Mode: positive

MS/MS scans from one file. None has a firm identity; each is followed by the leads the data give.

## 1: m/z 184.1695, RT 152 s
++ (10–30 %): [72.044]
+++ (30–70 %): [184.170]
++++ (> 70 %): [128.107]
Composition C11H22NO+; not identified further.
Fragment ions: 184.170 C11H22NO+ (precursor) | 128.107 C7H14NO+ (loss of C4H8) | 72.044 C3H6NO+ (loss of C8H16)

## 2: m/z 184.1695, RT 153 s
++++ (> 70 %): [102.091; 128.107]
Likely formula C11H21NO ([M+H]+, ion C11H22NO+).
Fragment ions: 128.107 C7H14NO+ (loss of C4H8) | 102.091 C5H12NO+ (loss of C6H10)

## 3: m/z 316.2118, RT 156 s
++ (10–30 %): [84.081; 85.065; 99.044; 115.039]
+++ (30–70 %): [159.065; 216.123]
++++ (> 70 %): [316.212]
Tentatively COC(=O)CCC(=O)OCCN1C(C)(C)CC(O)CC1(C)C (C16H29NO5, [M+H]+).
Fragment ions: 316.212 C16H30NO5+ (precursor) | 216.123 C10H18NO4+ (loss of C6H12O) | 159.065 C7H11O4+ (loss of C9H19NO) | 115.039 C5H7O3+ | 99.044 C5H7O2+ | 85.065 C5H9O+ | 84.081 C5H10N+
Possible structures for C16H29NO5 [M+H]+ (probability): COC(=O)CCC(=O)OCCN1C(C)(C)CC(O)CC1(C)C 61% | C=C(CC(=O)OC)OOCCN1C(C)(C)CC(O)CC1(C)C 6% | COC(=O)CCC(=O)OCCN1C(C)(C)CCC(O)C1(C)C 3% | none of these 30%

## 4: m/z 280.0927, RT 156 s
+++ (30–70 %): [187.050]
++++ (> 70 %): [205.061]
Likely formula C12H13N3O5 ([M+H]+, ion C12H14N3O5+).
Fragment ions: 205.061 C10H9N2O3+ (loss of C2H5NO2) | 187.050 C10H7N2O2+ (loss of C2H7NO3)

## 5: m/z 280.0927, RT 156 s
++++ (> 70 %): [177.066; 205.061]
Likely formula C12H13N3O5 ([M+H]+, ion C12H14N3O5+).
Fragment ions: 205.061 C10H9N2O3+ (loss of C2H5NO2) | 177.066 C9H9N2O2+ (loss of C3H5NO3)

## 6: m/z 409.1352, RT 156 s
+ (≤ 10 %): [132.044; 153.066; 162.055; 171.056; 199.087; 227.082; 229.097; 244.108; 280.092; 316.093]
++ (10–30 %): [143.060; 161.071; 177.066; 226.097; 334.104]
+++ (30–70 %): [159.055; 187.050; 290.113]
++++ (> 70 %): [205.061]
Ion formula probably C17H21N4O8+. Likely class: Carboxylic acids and derivatives.
Fragment ions: 334.104 C15H16N3O6+ (loss of C2H5NO2) | 316.093 C15H14N3O5+ (loss of C2H7NO3) | 290.113 C14H16N3O4+ (loss of C3H5NO4) | 280.092 C12H14N3O5+ (loss of C5H7NO3) | 244.108 C13H14N3O2+ (loss of C4H7NO6) | 229.097 C13H13N2O2+ (loss of C4H8N2O6) | 227.082 C13H11N2O2+ (loss of C4H10N2O6) | 226.097 C13H12N3O+ (loss of C4H9NO7) | 205.061 C10H9N2O3+ | 199.087 C12H11N2O+ | 187.050 C10H7N2O2+ | 177.066 C9H9N2O2+ | 171.056 C10H7N2O+ | 162.055 C9H8NO2+ | 161.071 C9H9N2O+ | 159.055 C9H7N2O+ | 153.066 C7H9N2O2+ | 143.060 C9H7N2+ | 132.044 C8H6NO+

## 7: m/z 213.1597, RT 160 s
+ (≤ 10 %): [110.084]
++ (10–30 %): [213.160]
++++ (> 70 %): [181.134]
Likely formula C11H20N2O2 ([M+H]+, ion C11H21N2O2+).
Fragment ions: 213.160 C11H21N2O2+ (precursor) | 181.134 C10H17N2O+ (loss of CH4O)

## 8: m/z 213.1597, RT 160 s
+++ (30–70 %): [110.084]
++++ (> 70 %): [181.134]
Likely formula C11H20N2O2 ([M+H]+, ion C11H21N2O2+).
Fragment ions: 181.134 C10H17N2O+ (loss of CH4O)

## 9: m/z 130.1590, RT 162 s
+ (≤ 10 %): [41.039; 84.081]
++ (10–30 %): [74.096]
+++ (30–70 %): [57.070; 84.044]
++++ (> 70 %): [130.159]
Composition C8H20N+; not identified further. Likely class: Organonitrogen compounds.
Fragment ions: 130.159 C8H20N+ (precursor) | 74.096 C4H12N+ (loss of C4H8) | 57.070 C4H9+ (loss of C4H11N) | 41.039 C3H5+ (loss of C5H15N)

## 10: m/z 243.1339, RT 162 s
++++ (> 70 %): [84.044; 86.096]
Likely formula C11H18N2O4 ([M+H]+, ion C11H19N2O4+).
Fragment ions: 86.096 C5H12N+ (loss of C6H7NO4) | 84.044 C4H6NO+ (loss of C7H13NO3)
Possible structures for C11H18N2O4 [M+H]+ (probability): 3-(5-butan-2-yl-3,6-dioxopiperazin-2-yl)propanoic acid, CCC(C)C1NC(=O)C(CCC(=O)O)NC1=O 13% | none of these 87%

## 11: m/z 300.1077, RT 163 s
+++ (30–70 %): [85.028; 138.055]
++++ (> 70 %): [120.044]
Likely formula C13H17NO7 ([M+H]+, ion C13H18NO7+).
Fragment ions: 138.055 C7H8NO2+ (loss of C6H10O5) | 120.044 C7H6NO+ (loss of C6H12O6) | 85.028 C4H5O2+
Possible structures for C13H17NO7 [M+H]+ (probability): anthraniloyl-O-glucose, Nc1ccccc1C(=O)OC1OC(CO)C(O)C(O)C1O 12% | O=C(O)c1ccccc1NC1OC(CO)C(O)C(O)C1O 9% | none of these 79%

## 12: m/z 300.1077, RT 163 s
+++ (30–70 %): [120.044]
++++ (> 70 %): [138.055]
Likely formula C13H17NO7 ([M+H]+, ion C13H18NO7+).
Fragment ions: 138.055 C7H8NO2+ (loss of C6H10O5) | 120.044 C7H6NO+ (loss of C6H12O6)
Possible structures for C13H17NO7 [M+H]+ (probability): anthraniloyl-O-glucose, Nc1ccccc1C(=O)OC1OC(CO)C(O)C(O)C1O 12% | p-PAPA-Glc, Nc1ccc(C(=O)OC2OC(CO)C(O)C(O)C2O)cc1 5% | OCC1OC(ON=Cc2ccccc2O)C(O)C(O)C1O 3% | none of these 80%

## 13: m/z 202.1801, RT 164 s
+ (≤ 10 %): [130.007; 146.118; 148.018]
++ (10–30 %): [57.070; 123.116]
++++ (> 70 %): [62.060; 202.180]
[M+H]+ of C11H23NO2, probably 4-Hydroxy-1-(2-hydroxyethyl)-2,2,6,6-tetramethylpiperidine, CC1(C)CC(O)CC(C)(C)N1CCO.
Fragment ions: 202.180 C11H24NO2+ (precursor) | 146.118 C7H16NO2+ (loss of C4H8) | 123.116 C9H15+ (loss of C2H9NO2) | 62.060 C2H8NO+ (loss of C9H16O) | 57.070 C4H9+ (loss of C7H15NO2)
Possible structures for C11H23NO2 [M+H]+ (probability): 4-Hydroxy-1-(2-hydroxyethyl)-2,2,6,6-tetramethylpiperidine, CC1(C)CC(O)CC(C)(C)N1CCO 83% | none of these 17%

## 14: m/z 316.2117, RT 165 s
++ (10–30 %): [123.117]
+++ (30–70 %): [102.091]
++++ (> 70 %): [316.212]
Ion formula probably C16H30NO5+.
Fragment ions: 316.212 C16H30NO5+ (precursor) | 123.117 C9H15+ (loss of C7H15NO5) | 102.091 C5H12NO+

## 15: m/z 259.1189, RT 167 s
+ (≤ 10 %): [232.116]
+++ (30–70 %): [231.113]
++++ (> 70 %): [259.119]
Composition C13H15N4O2+; not identified further. This scan alone may not settle the call.

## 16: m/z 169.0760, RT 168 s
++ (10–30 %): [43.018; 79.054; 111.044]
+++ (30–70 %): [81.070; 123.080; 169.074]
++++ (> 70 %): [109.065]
Small ions: 81.070 C6H9+, 79.054 C6H7+.
